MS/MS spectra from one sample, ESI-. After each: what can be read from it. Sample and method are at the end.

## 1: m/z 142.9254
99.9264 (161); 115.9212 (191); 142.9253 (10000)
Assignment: Ion formula probably C3BrN2-. Elutes at 13.0 min. Collision energy 40.

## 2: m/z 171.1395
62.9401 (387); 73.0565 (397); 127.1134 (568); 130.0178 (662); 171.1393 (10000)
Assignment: The ion is C10H19O2-. The spectrum may be mixed. Elutes at 13.0 min. Collision energy 40.

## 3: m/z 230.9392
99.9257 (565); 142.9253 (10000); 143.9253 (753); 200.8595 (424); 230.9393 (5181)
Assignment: Likely inorganic or metal-containing ion. Estimated probability 0.80. Elutes at 13.0 min. Collision energy 40.

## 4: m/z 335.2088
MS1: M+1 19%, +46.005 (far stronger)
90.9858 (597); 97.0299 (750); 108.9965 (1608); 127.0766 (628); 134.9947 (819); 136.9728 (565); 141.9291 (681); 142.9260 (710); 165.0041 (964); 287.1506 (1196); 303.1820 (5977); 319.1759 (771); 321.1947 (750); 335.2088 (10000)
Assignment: Ion formula probably C16H31O7-. Another ion of the same compound would help confirm this. Estimated probability 0.62. Elutes at 13.0 min. Collision energy 40.
Fragment ions: 335.2088 C16H31O7- (precursor); 303.1820 C15H27O6- (loss of CH4O); 287.1506 C14H23O6- (loss of C2H8O); 165.0041 C4H5O7- (loss of C12H26); 136.9728 C2HO7- (loss of C14H30); 134.9947 C3H3O6-; 127.0766 C7H11O2-; 97.0299 C5H5O2-

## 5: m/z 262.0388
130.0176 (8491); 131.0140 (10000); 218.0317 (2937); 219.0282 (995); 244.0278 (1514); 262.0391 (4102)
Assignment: Likely metal adduct ion. Estimated probability 0.60. Elutes at 13.0 min. Collision energy 40.

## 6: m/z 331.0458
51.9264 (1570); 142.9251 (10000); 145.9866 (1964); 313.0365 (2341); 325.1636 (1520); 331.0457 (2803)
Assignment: Likely inorganic or metal-containing ion. Estimated probability 0.65. The spectrum may be mixed. Elutes at 13.0 min. Collision energy 40.

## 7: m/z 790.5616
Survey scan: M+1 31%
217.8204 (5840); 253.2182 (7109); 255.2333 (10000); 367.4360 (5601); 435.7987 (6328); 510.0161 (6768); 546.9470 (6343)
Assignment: Ion formula probably C42H81NO10P-. Some main peaks are unassigned, so the spectrum may be mixed. Elutes at 13.0 min. Collision energy 40.

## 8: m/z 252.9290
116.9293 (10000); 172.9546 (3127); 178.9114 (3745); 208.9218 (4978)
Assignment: Likely inorganic or metal-containing ion. Estimated probability 0.80. The spectrum may be mixed. Elutes at 13.0 min. Collision energy 40.

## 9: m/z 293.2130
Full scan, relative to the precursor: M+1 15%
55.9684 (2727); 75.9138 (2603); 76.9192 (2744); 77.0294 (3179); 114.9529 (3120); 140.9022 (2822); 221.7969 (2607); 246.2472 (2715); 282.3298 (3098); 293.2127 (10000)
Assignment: Ion formula probably C18H29O3-. Some main peaks are unassigned, so the spectrum may be mixed. Elutes at 13.0 min. Collision energy 40.

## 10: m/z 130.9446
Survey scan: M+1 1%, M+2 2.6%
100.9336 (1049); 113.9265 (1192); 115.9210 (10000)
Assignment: Likely inorganic or metal-containing ion. Estimated probability 0.80. Elutes at 13.1 min. Collision energy 40.

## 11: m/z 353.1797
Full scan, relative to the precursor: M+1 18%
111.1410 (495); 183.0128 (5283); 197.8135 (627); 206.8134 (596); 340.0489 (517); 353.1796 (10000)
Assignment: Ranked ion formulas (unconfirmed): C19H29O4S- (score 0.11, explains 43%). Elutes at 13.1 min. Collision energy 40.

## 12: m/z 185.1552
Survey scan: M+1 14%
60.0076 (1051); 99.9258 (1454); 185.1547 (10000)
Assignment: Ion formula probably C11H21O2-. A better scan would help confirm this. Elutes at 13.1 min. Collision energy 40.

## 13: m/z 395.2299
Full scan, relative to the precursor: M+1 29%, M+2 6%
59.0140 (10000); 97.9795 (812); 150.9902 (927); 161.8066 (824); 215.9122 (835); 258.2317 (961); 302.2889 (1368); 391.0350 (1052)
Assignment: Ion formula probably C18H35O9-. A better scan would help confirm this. Estimated probability 0.72. Elutes at 13.1 min. Collision energy 40.
Fragment ions: 59.0140 C2H3O2-

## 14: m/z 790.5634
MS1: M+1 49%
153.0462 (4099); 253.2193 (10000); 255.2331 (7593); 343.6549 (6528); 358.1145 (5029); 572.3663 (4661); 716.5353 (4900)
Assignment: Ion formula probably C42H81NO10P-. Elutes at 13.1 min. Collision energy 40.

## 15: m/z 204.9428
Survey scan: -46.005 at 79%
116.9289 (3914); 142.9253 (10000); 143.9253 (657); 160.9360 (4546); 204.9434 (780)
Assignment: Likely inorganic or metal-containing ion. Estimated probability 0.80. Elutes at 13.1 min. Collision energy 40.

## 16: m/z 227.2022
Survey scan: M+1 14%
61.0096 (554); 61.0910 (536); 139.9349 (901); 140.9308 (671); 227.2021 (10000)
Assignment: The ion is C14H27O2-. Elutes at 13.1 min. Collision energy 40.

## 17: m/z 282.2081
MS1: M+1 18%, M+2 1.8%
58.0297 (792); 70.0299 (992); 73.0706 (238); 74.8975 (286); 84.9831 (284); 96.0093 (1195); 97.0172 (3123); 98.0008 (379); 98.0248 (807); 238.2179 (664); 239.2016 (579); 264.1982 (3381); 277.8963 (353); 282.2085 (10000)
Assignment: A weak lead: FA 16:2;O2 amide, C16H29NO3, [M-H]-. Estimated probability 0.61. Elutes at 13.1 min. Collision energy 40.
Fragment ions: 282.2085 C16H28NO3- (precursor); 264.1982 C16H26NO2- (loss of H2O); 239.2016 C15H27O2- (loss of HNCO); 238.2179 C15H28NO- (loss of CO2); 98.0248 C4H4NO2- (loss of C12H24O); 98.0008 C4H2O3-•; 97.0172 C4H3NO2-•; 96.0093 C4H2NO2- (loss of C12H26O); 70.0299 C3H4NO-; 58.0297 C2H4NO-

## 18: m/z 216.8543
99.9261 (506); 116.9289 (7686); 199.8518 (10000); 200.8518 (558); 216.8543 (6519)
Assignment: Likely inorganic or metal-containing ion. Estimated probability 0.80. Elutes at 13.1 min. Collision energy 40.

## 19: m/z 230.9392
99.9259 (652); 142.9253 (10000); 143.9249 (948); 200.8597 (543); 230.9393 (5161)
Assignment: Likely inorganic or metal-containing ion. Estimated probability 0.80. Elutes at 13.1 min. Collision energy 40.

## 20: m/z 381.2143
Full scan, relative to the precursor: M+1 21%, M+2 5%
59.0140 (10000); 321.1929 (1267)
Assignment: Precursor loses C2H4O2 to 321.1929. Ranked ion formulas (unconfirmed): C17H33O9- (score 0.83, explains 79%). If C17H33O9-: fragments: 321.1929 C15H29O7-, 59.0140 C2H3O2-. Elutes at 13.1 min. Collision energy 40.

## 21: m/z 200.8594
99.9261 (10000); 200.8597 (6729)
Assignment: Likely inorganic or metal-containing ion. A better scan would help confirm this. Estimated probability 0.78. Elutes at 13.2 min. Collision energy 40.

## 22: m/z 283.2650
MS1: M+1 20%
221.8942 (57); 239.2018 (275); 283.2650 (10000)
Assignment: The ion is C18H35O2-. A better scan would help confirm this. Estimated probability 0.96. Elutes at 13.2 min. Collision energy 40.
Fragment ions: 283.2650 C18H35O2- (precursor); 239.2018 C15H27O2- (loss of C3H8)

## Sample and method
Sample origin: Mus musculus
Instrument: Thermo Q Exactive HF hybrid Orbitrap
Study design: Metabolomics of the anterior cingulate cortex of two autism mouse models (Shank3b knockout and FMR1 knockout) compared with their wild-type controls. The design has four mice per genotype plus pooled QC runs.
This injection: material: anterior cingulate cortex; genotype: FMR1 knockout; treatment: KO; chromatography: Reversed phase; Thermo Hypersil GOLD aQ (100 x 2.1mm,1.9um); sample source: Anterior Cingulate Cortex
Title: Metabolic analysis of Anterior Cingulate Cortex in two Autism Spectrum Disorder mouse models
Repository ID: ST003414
